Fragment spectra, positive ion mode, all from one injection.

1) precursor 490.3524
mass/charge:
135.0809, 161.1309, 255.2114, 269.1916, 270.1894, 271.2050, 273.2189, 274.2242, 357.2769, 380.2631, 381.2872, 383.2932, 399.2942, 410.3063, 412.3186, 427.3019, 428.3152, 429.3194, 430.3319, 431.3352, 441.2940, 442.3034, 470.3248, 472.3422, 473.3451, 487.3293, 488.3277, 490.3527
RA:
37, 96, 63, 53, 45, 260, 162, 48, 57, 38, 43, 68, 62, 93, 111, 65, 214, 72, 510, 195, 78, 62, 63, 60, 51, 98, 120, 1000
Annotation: Ion C29H48NO5+, likely [M+H]+ of C29H47NO5; structure open. Likely class: Steroids and steroid derivatives. (p = 0.84). Retention 254 s.
Peak formulas, by exact mass: 490.3527 C29H48NO5+ (precursor) | 472.3422 C29H46NO4+ (H2O lost) | 441.2940 C28H41O4+ (CH7NO lost) | 428.3152 C27H42NO3+ (C2H6O2 lost) | 412.3186 C27H42NO2+ (C2H6O3 lost) | 383.2932 C26H39O2+ (C3H9NO3 lost) | 357.2769 C24H37O2+ (C5H11NO3 lost) | 273.2189 C19H29O+ | 271.2050 C19H27O+ | 161.1309 C12H17+
Structure candidates for C29H47NO5 [M+H]+, most likely first: CC(=O)OC1CC(CO)CNC12OC1CC3C4CCC5CC(O)CCC5(C)C4CCC3(C)C1C2C (in silico), p=10% | CC(=O)OC1CCC2(C)C(CCC3C2CCC2(C)C3CC3OC4(NCC(CO)CC4O)C(C)C32)C1 (in silico), p=3% | something else, p=87%

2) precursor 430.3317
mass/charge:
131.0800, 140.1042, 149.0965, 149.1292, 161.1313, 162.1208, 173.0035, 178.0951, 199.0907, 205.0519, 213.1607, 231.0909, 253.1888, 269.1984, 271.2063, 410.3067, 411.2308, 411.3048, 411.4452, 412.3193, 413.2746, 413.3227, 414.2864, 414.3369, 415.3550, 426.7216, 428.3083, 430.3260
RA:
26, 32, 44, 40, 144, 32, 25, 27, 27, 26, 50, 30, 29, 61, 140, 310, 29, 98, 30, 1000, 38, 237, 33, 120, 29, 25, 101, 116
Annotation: Best ion formula, uncertain: C27H44NO3+. Possibly formed in the source. (p = 0.82). Retention 255 s.
Peak formulas, by exact mass: 430.3260 C27H44NO3+ (precursor) | 412.3193 C27H42NO2+ (H2O lost) | 213.1607 C16H21+ | 161.1313 C12H17+

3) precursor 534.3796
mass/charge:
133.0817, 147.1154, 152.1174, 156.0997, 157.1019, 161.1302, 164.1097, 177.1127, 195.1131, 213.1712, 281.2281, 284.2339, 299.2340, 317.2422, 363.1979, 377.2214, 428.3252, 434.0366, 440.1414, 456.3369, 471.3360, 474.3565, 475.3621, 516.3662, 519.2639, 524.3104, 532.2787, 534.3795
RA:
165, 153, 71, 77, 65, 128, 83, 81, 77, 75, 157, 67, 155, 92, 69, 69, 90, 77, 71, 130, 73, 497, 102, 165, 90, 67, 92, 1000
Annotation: Best ion formula, uncertain: C31H52NO6+. A better scan would help confirm this. (p = 0.76). Retention 253 s.
Peak formulas, by exact mass: 534.3795 C31H52NO6+ (precursor) | 516.3662 C31H50NO5+ (H2O lost) | 474.3565 C29H48NO4+ (C2H4O2 lost) | 299.2340 C21H31O+ | 284.2339 C20H30N+ | 161.1302 C12H17+ | 156.0997 C8H14NO2+ | 147.1154 C11H15+

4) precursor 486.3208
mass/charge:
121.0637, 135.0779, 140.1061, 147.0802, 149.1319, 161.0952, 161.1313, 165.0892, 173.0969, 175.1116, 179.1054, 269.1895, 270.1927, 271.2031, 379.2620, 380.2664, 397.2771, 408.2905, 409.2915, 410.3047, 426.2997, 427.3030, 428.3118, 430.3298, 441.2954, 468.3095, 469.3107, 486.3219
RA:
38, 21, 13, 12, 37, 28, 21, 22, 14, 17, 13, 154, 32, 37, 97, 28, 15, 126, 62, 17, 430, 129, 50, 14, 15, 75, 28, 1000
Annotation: Ion C29H44NO5+, likely [M+H]+ of C29H43NO5; structure open. (p = 0.84). Retention 255 s.
Peak formulas, by exact mass: 486.3219 C29H44NO5+ (precursor) | 468.3095 C29H42NO4+ (H2O lost) | 428.3118 C27H42NO3+ (C2H2O2 lost) | 426.2997 C27H40NO3+ (C2H4O2 lost) | 410.3047 C27H40NO2+ (C2H4O3 lost) | 379.2620 C26H35O2+ (C3H9NO3 lost) | 271.2031 C19H27O+ | 269.1895 C19H25O+ | 175.1116 C12H15O+ | 165.0892 C10H13O2+ | 161.1313 C12H17+ | 161.0952 C11H13O+ | 149.1319 C11H17+ | 121.0637 C8H9O+

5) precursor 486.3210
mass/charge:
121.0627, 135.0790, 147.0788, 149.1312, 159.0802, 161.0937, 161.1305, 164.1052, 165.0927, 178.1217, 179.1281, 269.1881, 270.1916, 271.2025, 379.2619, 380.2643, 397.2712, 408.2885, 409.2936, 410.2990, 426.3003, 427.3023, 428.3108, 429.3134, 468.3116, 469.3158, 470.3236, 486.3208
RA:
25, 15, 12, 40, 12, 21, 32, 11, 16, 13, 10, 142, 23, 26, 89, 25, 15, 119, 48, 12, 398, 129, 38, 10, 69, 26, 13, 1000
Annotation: Best ion formula, uncertain: C29H44NO5+. A better scan would help confirm this. (p = 0.87). Retention 256 s.
Peak formulas, by exact mass: 486.3208 C29H44NO5+ (precursor) | 428.3108 C27H42NO3+ (C2H2O2 lost) | 426.3003 C27H40NO3+ (C2H4O2 lost) | 408.2885 C27H38NO2+ (C2H6O3 lost) | 379.2619 C26H35O2+ (C3H9NO3 lost) | 271.2025 C19H27O+ | 269.1881 C19H25O+ | 161.1305 C12H17+ | 161.0937 C11H13O+ | 149.1312 C11H17+ | 121.0627 C8H9O+
Structure candidates for C29H43NO5 [M+H]+, most likely first: CC(=O)OC12CCC3C4CC=C5CC(O)CCC5(C)C4C(=O)C3C1(C)N1CC(C)CC(O)C1C2C, p=15% | something else, p=85%

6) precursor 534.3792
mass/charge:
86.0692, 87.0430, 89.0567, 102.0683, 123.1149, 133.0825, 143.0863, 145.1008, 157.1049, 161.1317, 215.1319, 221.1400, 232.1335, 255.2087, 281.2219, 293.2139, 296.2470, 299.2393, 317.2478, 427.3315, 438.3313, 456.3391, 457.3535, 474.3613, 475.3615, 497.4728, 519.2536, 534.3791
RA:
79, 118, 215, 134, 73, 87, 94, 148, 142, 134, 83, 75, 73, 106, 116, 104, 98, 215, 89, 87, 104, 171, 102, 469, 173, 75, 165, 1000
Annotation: Best ion formula, uncertain: C31H52NO6+. A better scan would help confirm this. Retention 252 s.

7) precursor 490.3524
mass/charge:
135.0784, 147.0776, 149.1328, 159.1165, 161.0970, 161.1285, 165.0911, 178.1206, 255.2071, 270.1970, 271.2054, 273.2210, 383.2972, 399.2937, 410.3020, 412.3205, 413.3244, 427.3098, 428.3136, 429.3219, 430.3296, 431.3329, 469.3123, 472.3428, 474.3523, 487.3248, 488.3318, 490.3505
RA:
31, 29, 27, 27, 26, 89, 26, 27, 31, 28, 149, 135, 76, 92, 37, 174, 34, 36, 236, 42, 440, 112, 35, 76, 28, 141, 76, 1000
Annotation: Ion C29H48NO5+, likely [M+H]+ of C29H47NO5; structure open. Likely class: Steroids and steroid derivatives. (p = 0.84). Retention 251 s.
Peak formulas, by exact mass: 490.3505 C29H48NO5+ (precursor) | 430.3296 C27H44NO3+ (C2H4O2 lost) | 428.3136 C27H42NO3+ (C2H6O2 lost) | 412.3205 C27H42NO2+ (C2H6O3 lost) | 410.3020 C27H40NO2+ (C2H8O3 lost) | 273.2210 C19H29O+ | 271.2054 C19H27O+ | 255.2071 C19H27+ | 178.1206 C11H16NO+ | 159.1165 C12H15+ | 135.0784 C9H11O+
Structure candidates for C29H47NO5 [M+H]+, most likely first: CC(=O)OC1CC(CO)CNC12OC1CC3C4CCC5CC(O)CCC5(C)C4CCC3(C)C1C2C (in silico), p=10% | CC(=O)OC1CCC2(C)C(CCC3C2CCC2(C)C3CC3OC4(NCC(CO)CC4O)C(C)C32)C1 (in silico), p=3% | something else, p=87%

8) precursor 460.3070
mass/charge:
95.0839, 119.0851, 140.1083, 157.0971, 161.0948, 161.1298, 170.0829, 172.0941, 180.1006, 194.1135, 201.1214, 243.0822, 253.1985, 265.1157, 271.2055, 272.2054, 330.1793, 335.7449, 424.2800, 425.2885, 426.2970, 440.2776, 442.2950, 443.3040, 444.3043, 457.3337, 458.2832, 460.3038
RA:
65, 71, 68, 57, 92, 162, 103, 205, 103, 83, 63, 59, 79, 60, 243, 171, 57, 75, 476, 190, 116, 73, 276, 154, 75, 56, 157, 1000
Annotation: Best ion formula, uncertain: C27H42NO5+. A better scan would help confirm this. (p = 0.80). Retention 249 s.
Peak formulas, by exact mass: 460.3038 C27H42NO5+ (precursor) | 442.2950 C27H40NO4+ (H2O lost) | 424.2800 C27H38NO3+ (2 H2O lost) | 271.2055 C19H27O+ (C8H15NO4 lost) | 180.1006 C10H14NO2+ | 172.0941 C8H14NO3+ | 161.0948 C11H13O+ | 119.0851 C9H11+ | 95.0839 C7H11+

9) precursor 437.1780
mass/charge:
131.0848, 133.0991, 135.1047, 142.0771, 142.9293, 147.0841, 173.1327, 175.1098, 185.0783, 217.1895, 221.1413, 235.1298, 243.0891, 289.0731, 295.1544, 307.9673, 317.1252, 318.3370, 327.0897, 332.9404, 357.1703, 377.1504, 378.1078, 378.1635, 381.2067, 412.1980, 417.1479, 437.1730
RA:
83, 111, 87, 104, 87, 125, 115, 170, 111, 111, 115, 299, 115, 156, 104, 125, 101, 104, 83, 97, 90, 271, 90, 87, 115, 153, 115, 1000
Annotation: Best ion formula, uncertain: C20H30NaO9+. A better scan would help confirm this. Retention 253 s.

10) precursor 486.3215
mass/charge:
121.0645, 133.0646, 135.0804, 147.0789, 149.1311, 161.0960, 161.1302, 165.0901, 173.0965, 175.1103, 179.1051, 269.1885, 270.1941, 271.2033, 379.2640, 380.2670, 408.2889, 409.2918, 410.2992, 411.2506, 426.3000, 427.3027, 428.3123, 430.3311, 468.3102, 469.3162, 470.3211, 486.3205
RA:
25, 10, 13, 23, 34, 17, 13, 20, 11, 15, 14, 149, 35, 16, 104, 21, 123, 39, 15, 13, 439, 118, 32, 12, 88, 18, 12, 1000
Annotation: Ion C29H44NO5+, likely [M+H]+ of C29H43NO5; structure open. (p = 0.84). Retention 257 s.
Peak formulas, by exact mass: 486.3205 C29H44NO5+ (precursor) | 468.3102 C29H42NO4+ (H2O lost) | 428.3123 C27H42NO3+ (C2H2O2 lost) | 426.3000 C27H40NO3+ (C2H4O2 lost) | 408.2889 C27H38NO2+ (C2H6O3 lost) | 269.1885 C19H25O+ | 165.0901 C10H13O2+ | 149.1311 C11H17+ | 147.0789 C10H11O+ | 121.0645 C8H9O+

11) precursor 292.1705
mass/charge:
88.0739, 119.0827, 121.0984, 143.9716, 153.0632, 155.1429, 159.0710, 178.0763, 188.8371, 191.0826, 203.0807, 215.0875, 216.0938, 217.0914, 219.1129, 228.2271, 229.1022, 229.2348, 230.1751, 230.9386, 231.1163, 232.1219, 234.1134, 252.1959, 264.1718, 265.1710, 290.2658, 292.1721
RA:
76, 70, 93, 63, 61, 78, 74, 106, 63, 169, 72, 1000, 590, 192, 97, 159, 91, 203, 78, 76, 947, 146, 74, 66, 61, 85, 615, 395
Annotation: The ion is C20H22NO+. A better scan would help confirm this. Retention 249 s.

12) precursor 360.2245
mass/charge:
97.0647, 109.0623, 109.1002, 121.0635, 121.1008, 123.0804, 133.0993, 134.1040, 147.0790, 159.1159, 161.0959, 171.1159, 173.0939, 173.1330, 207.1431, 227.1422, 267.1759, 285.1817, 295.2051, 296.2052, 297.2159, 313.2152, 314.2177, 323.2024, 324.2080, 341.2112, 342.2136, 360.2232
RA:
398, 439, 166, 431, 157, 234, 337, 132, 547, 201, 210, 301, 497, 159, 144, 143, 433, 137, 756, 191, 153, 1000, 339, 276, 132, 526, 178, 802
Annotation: Fragments with one fitting formula: 171.1159 C13H15+, 159.1159 C12H15+, 123.0804 C8H11O+, 121.1008 C9H13+, 109.1002 C8H13+, 97.0647 C6H9O+. No formula scored well. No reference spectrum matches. Retention 254 s.

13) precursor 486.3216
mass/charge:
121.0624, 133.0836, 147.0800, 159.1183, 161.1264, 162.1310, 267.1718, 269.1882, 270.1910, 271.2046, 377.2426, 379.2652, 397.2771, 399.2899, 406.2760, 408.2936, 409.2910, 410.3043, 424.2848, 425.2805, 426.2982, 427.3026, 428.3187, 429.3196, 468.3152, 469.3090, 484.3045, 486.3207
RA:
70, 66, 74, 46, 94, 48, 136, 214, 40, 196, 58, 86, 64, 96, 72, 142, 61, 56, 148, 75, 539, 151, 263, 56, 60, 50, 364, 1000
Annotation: Ion C29H44NO5+, likely [M+H]+ of C29H43NO5; structure open. Retention 248 s.

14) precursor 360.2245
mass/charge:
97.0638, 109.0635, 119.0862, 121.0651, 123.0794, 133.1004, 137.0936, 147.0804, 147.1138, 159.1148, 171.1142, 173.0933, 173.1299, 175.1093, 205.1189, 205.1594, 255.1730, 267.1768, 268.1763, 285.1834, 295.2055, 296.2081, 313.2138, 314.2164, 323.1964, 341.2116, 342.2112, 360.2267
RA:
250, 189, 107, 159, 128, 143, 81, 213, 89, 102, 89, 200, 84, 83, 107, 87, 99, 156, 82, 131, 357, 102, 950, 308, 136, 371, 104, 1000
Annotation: Mass differences fit H2O to 342.2112. Fragments with one fitting formula: 133.1004 C10H13+, 121.0651 C8H9O+. No formula scored well. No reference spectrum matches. Retention 254 s.

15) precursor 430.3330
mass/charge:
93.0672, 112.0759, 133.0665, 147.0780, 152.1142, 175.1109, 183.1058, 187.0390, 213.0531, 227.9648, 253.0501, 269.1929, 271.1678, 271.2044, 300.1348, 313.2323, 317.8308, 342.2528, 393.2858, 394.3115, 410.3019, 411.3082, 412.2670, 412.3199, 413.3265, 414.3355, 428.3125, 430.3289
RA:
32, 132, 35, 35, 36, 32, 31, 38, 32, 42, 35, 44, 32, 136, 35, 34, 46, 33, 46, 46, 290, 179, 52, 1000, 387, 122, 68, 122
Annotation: The ion is C27H44NO3+. A better scan would help confirm this. (p = 0.93). Retention 255 s.
Peak formulas, by exact mass: 430.3289 C27H44NO3+ (precursor) | 412.3199 C27H42NO2+ (H2O lost) | 271.2044 C19H27O+ (C8H17NO2 lost) | 112.0759 C6H10NO+

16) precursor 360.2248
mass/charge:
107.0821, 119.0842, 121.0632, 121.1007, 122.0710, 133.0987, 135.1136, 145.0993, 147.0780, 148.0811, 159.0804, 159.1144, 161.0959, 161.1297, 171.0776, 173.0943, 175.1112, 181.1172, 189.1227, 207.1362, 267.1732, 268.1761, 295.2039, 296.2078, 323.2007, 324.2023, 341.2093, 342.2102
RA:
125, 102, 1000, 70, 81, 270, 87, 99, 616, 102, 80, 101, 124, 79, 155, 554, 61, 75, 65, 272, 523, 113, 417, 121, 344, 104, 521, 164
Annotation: Fragments with one fitting formula: 121.1007 C9H13+, 119.0842 C9H11+. Candidate ion formulas, none certain: C20H30N3O3+, score 0.19. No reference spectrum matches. Retention 252 s.

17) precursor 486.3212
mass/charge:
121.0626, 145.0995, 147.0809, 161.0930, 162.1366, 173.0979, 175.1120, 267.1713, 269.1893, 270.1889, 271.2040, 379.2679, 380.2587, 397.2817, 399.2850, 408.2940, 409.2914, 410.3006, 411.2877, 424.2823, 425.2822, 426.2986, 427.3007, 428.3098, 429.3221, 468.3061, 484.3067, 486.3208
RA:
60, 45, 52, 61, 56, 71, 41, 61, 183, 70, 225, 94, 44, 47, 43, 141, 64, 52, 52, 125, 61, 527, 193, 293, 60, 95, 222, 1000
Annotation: Ion C29H44NO5+, likely [M+H]+ of C29H43NO5; structure open. Likely class: Steroids and steroid derivatives. (p = 0.73). Retention 249 s.
Peak formulas, by exact mass: 486.3208 C29H44NO5+ (precursor) | 468.3061 C29H42NO4+ (H2O lost) | 428.3098 C27H42NO3+ (C2H2O2 lost) | 426.2986 C27H40NO3+ (C2H4O2 lost) | 424.2823 C27H38NO3+ (C2H6O2 lost) | 411.2877 C27H39O3+ (C2H5NO2 lost) | 410.3006 C27H40NO2+ (C2H4O3 lost) | 409.2914 C24H41O5+ (C5H3N lost) | 399.2850 C26H39O3+ (C3H5NO2 lost) | 271.2040 C19H27O+ | 269.1893 C19H25O+ | 267.1713 C19H23O+ | 145.0995 C11H13+ | 121.0626 C8H9O+

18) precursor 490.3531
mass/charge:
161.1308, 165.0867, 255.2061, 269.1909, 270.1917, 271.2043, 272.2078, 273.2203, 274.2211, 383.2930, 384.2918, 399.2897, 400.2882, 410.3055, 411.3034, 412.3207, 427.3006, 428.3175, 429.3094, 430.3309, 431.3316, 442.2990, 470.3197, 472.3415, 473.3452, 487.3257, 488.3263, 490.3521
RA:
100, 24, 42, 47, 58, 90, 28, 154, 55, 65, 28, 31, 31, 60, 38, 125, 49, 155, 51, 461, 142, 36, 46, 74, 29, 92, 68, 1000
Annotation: Ion C29H48NO5+, likely [M+H]+ of C29H47NO5; structure open. Likely class: Steroids and steroid derivatives. (p = 0.84). Retention 253 s.
Peak formulas, by exact mass: 490.3521 C29H48NO5+ (precursor) | 472.3415 C29H46NO4+ (H2O lost) | 430.3309 C27H44NO3+ (C2H4O2 lost) | 412.3207 C27H42NO2+ (C2H6O3 lost) | 383.2930 C26H39O2+ (C3H9NO3 lost) | 273.2203 C19H29O+ | 271.2043 C19H27O+ | 161.1308 C12H17+
Structure candidates for C29H47NO5 [M+H]+, most likely first: CC(=O)OC1CC(CO)CNC12OC1CC3C4CCC5CC(O)CCC5(C)C4CCC3(C)C1C2C (in silico), p=10% | CC(=O)OC1CCC2(C)C(CCC3C2CCC2(C)C3CC3OC4(NCC(CO)CC4O)C(C)C32)C1 (in silico), p=3% | something else, p=87%

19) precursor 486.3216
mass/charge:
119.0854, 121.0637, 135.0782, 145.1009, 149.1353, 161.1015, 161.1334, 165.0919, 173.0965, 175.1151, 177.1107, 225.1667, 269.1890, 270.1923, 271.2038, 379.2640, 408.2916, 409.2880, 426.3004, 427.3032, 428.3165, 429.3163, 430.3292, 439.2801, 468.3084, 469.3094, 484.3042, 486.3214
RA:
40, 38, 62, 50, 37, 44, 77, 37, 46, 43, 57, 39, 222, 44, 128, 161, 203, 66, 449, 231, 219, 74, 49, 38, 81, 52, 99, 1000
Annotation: Best ion formula, uncertain: C29H44NO5+. A better scan would help confirm this. (p = 0.85). Retention 250 s.
Peak formulas, by exact mass: 486.3214 C29H44NO5+ (precursor) | 468.3084 C29H42NO4+ (H2O lost) | 439.2801 C28H39O4+ (CH5NO lost) | 430.3292 C27H44NO3+ (C2O2 lost) | 426.3004 C27H40NO3+ (C2H4O2 lost) | 271.2038 C19H27O+ | 269.1890 C19H25O+ | 145.1009 C11H13+ | 135.0782 C9H11O+ | 121.0637 C8H9O+ | 119.0854 C9H11+

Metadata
Source: Homo sapiens
Acquired on: maXis impact HD
Preparation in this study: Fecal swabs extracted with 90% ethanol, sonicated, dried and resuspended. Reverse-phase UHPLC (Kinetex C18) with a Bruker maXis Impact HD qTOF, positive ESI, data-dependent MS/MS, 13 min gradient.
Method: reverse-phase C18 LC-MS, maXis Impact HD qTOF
Material: stool (fecal swab)
Extract: 90% ethanol-water
Project: American Gut Phase 1 - Metabolomics
Accession: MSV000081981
